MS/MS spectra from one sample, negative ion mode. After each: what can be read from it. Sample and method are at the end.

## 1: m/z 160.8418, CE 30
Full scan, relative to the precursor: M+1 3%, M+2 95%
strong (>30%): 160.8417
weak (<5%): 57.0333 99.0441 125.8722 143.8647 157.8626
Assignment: Reads as inorganic or metal-containing ion. Retention time: 1.5 min.

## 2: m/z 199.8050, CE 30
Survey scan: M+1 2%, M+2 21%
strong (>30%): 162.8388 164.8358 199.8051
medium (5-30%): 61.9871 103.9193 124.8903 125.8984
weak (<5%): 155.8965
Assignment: Reads as inorganic or metal-containing ion. A better scan would help confirm this. Retention time: 1.5 min.

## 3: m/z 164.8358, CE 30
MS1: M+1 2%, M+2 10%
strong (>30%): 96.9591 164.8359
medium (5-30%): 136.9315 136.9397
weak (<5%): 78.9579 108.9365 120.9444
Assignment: Reads as inorganic or metal-containing ion. Retention time: 1.5 min.

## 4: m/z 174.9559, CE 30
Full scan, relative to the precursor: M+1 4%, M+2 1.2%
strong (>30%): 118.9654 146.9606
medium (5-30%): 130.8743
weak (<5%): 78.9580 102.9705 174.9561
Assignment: Reads as inorganic or metal-containing ion. Retention time: 1.5 min.

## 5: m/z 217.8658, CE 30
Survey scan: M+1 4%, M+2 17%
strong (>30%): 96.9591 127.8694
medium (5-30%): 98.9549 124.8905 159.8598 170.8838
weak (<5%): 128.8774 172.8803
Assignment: Reads as inorganic or metal-containing ion. Retention time: 1.5 min.

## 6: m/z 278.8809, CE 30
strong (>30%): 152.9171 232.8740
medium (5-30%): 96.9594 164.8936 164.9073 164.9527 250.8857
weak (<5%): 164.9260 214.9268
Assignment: Reads as inorganic or metal-containing ion. Retention time: 1.5 min.

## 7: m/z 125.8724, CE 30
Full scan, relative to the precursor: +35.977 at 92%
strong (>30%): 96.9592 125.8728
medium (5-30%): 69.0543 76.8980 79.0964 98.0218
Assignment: Reads as inorganic or metal-containing ion. Retention time: 1.5 min.

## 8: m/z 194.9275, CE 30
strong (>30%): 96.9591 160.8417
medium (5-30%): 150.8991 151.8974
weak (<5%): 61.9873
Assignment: Reads as inorganic or metal-containing ion. Retention time: 1.5 min.

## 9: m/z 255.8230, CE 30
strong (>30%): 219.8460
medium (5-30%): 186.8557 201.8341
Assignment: Reads as inorganic or metal-containing ion. Retention time: 1.5 min.

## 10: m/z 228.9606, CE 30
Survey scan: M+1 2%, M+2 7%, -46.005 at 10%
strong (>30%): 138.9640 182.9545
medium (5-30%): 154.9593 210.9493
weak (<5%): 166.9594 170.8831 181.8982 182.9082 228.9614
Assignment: Reads as inorganic or metal-containing ion. Retention time: 1.5 min.

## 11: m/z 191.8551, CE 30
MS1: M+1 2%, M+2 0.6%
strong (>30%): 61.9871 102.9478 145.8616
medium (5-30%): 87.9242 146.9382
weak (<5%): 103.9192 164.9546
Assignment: Reads as inorganic or metal-containing ion. Retention time: 1.5 min.

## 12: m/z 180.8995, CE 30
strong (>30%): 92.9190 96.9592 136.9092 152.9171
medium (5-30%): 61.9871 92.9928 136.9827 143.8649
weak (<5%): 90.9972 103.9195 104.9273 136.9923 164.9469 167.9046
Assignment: Reads as inorganic or metal-containing ion. The spectrum may be mixed. Retention time: 1.5 min.

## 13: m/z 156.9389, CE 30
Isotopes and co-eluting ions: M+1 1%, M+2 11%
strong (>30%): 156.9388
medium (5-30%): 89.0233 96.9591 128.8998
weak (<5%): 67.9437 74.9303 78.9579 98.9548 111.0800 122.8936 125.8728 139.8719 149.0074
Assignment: Reads as inorganic or metal-containing ion. Retention time: 1.5 min.

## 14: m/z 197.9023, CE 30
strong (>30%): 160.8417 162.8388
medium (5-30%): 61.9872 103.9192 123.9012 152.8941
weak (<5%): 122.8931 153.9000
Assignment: Reads as inorganic or metal-containing ion. The spectrum may be mixed. Retention time: 1.6 min.

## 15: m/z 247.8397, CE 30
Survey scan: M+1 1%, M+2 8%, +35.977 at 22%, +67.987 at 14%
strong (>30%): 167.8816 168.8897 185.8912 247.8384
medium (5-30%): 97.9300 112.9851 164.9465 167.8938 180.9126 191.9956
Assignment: Reads as inorganic or metal-containing ion. Retention time: 1.6 min.

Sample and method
Sample origin: Homo sapiens
Acquired on: Thermo Q Exactive Orbitrap
Strain: T24 bladder cancer cell line
Material: cultured cells
Method: negative mode, reversed phase
Time: 24 h
This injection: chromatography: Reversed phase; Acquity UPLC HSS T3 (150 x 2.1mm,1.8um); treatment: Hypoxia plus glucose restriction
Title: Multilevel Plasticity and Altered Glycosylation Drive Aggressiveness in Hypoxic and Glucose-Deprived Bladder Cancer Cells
